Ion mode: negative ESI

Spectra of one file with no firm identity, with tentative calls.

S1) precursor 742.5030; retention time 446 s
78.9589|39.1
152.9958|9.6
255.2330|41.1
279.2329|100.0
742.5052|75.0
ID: Ion C40H73NO9P-, likely [M-H]- of C40H74NO9P; structure open. Class: Glycerophospholipids.
Peaks: 78.9589 O3P-; 152.9958 C3H6O5P-; 255.2330 C16H31O2-; 279.2329 C18H31O2-; 742.5052 precursor
Structure candidates for C40H74NO9P [M-H]-, most likely first: CCCCCC=CCC=CCCCCCCCC(=O)OC(COC(=O)CCCCCCCCCCCCCCC)COP(=O)(O)OCCNC=O (in silico) 6%; CCCCCC=CCC=CCCCCCCCC(=O)OC(COC(=O)CCCCCCCCCCCCCCC)COP(=O)(O)OCC(N)C=O (in silico) 3%; not listed 91%

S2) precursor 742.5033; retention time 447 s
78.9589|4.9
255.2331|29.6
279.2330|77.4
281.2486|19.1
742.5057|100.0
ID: Ion C40H73NO9P-, likely [M-H]- of C40H74NO9P; structure open. Class: Glycerophospholipids.
Peaks: 78.9589 O3P-; 255.2331 C16H31O2-; 279.2330 C18H31O2-; 281.2486 C18H33O2-; 742.5057 precursor
Structure candidates for C40H74NO9P [M-H]-, most likely first: CCCCCC=CCC=CCCCCCCCC(=O)OC(COC(=O)CCCCCCCCCCCCCCC)COP(=O)(O)OCCNC=O (in silico) 6%; CCCCCC=CCC=CCCCCCCCC(=O)OC(COC(=O)CCCCCCCCCCCCCCC)COP(=O)(O)OCC(N)C=O (in silico) 3%; not listed 91%

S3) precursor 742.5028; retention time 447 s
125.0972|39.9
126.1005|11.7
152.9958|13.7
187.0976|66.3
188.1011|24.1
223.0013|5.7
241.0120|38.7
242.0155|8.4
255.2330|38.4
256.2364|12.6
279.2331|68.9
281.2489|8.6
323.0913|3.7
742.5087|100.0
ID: A weak lead: PS O-34:3, C40H74NO9P, [M-H]-. A better scan would help confirm this.
Peaks: 125.0972 C8H13O-; 152.9958 C3H6O5P-; 187.0976 C9H15O4-; 223.0013 C6H8O7P-; 241.0120 C6H10O8P-; 255.2330 C16H31O2-; 279.2331 C18H31O2-; 281.2489 C18H33O2-; 742.5087 precursor

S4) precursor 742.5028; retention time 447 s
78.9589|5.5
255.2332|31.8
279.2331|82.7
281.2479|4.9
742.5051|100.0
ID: Ion C40H73NO9P-, likely [M-H]- of C40H74NO9P; structure open. Class: Glycerophospholipids.
Peaks: 78.9589 O3P-; 255.2332 C16H31O2-; 279.2331 C18H31O2-; 281.2479 C18H33O2-; 742.5051 precursor
Structure candidates for C40H74NO9P [M-H]-, most likely first: CCCCCC=CCC=CCCCCCCCC(=O)OC(COC(=O)CCCCCCCCCCCCCCC)COP(=O)(O)OCCNC=O (in silico) 16%; not listed 84%

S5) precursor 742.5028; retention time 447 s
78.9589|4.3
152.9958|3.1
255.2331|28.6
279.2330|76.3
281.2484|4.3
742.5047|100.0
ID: Ion C40H73NO9P-, likely [M-H]- of C40H74NO9P; structure open. Class: Glycerophospholipids.
Peaks: 78.9589 O3P-; 152.9958 C3H6O5P-; 255.2331 C16H31O2-; 279.2330 C18H31O2-; 281.2484 C18H33O2-; 742.5047 precursor
Structure candidates for C40H74NO9P [M-H]-, most likely first: CCCCCC=CCC=CCCCCCCCC(=O)OC(COC(=O)CCCCCCCCCCCCCCC)COP(=O)(O)OCCNC=O (in silico) 6%; CCCCCC=CCC=CCCCCCCCC(=O)OC(COC(=O)CCCCCCCCCCCCCCC)COP(=O)(O)OCC(N)C=O (in silico) 3%; not listed 91%

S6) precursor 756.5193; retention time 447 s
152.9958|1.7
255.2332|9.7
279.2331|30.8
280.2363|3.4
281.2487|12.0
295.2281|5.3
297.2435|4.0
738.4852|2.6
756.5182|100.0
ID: A weak lead: PE 36:3;O, C41H76NO9P, [M-H]-.
Peaks: 152.9958 C3H6O5P-; 255.2332 C16H31O2-; 279.2331 C18H31O2-; 281.2487 C18H33O2-; 295.2281 C18H31O3-; 297.2435 C18H33O3-; 756.5182 precursor

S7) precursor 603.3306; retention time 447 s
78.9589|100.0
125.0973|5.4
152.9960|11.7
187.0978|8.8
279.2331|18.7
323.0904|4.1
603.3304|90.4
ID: Tentative composition C30H52O10P-.
Peaks: 78.9589 O3P-; 125.0973 C8H13O-; 152.9960 C3H6O5P-; 187.0978 C9H15O4-; 279.2331 C18H31O2-; 323.0904 C12H20O8P-; 603.3304 precursor

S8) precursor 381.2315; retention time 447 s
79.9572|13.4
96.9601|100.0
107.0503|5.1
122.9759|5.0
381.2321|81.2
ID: Tentatively 2-(2-tetradecoxyethoxy)ethyl hydrogen sulfate, CCCCCCCCCCCCCCOCCOCCOS(=O)(=O)O or a related isomer (C18H38O6S, [M-H]-). Class: Organic sulfuric acids and derivatives.
Peaks: 96.9601 HO4S-; 107.0503 C7H7O-; 122.9759 C2H3O4S-; 381.2321 precursor
Structure candidates for C18H38O6S [M-H]-, most likely first: 2-(2-tetradecoxyethoxy)ethyl hydrogen sulfate, CCCCCCCCCCCCCCOCCOCCOS(=O)(=O)O 60%; not listed 40%

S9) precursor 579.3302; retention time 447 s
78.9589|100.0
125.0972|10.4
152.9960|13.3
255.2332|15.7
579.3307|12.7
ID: Probably PA 25:1;O2, C28H53O10P, as [M-H]-.
Peaks: 78.9589 O3P-; 125.0972 C8H13O-; 152.9960 C3H6O5P-; 255.2332 C16H31O2-; 579.3307 precursor

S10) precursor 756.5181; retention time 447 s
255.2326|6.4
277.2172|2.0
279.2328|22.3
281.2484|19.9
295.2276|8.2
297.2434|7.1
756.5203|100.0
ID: Ion C41H75NO9P-, likely [M-H]- of C41H76NO9P; structure open. Class: Glycerophospholipids.
Peaks: 255.2326 C16H31O2-; 277.2172 C18H29O2-; 279.2328 C18H31O2-; 281.2484 C18H33O2-; 295.2276 C18H31O3-; 297.2434 C18H33O3-; 756.5203 precursor

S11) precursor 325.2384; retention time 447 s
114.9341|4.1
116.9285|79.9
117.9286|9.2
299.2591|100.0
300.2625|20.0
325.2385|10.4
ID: Tentative composition C19H33O4-. Much of the strong signal is not assigned to this ion.

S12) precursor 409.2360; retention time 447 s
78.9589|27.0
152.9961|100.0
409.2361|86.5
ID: Probably LPA 16:0, C19H39O7P, as [M-H]-.
Peaks: 78.9589 O3P-; 152.9961 C3H6O5P-; 409.2361 precursor

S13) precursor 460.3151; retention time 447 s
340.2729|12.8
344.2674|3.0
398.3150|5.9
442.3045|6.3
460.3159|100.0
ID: Ion formula C28H43O5-; adduct and structure open. The selected precursor is its M+1 isotope peak.

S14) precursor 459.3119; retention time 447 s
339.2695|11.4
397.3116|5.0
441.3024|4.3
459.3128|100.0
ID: Ion C28H43O5-, likely [M-H]- of C28H44O5; structure open. Class: Steroids and steroid derivatives.
Peaks: 339.2695 C24H35O- (loss of C4H8O4); 397.3116 C27H41O2- (loss of CH2O3); 441.3024 C28H41O4- (loss of H2O); 459.3128 precursor
Structure candidates for C28H44O5 [M-H]-, most likely first: C=C1C(=CC=C2CCCC3(C)C2CCC3C(C)C(CCC(C)(C)O)C(=O)O)CC(O)CC1O 8%; CCCCCCCCC=CCCCCCCCC=C1CC(C=C2CCOC2=O)(CO)OC1=O 7%; C=C1CCC(O)CC1=CC=C1CCCC2(C)C1CCC2C(C)C(CC(O)C(C)(C)O)C(=O)O 3%; C=C1C(=CC=C2CCCC3(C)C2CCC3C(C)C(CC(O)C(C)C)C(=O)O)CC(O)CC1O 3%; not listed 79%

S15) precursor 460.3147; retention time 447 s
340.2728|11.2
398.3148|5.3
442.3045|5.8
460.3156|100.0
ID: Ion formula C28H43O5-; adduct and structure open. The selected precursor is its M+1 isotope peak.
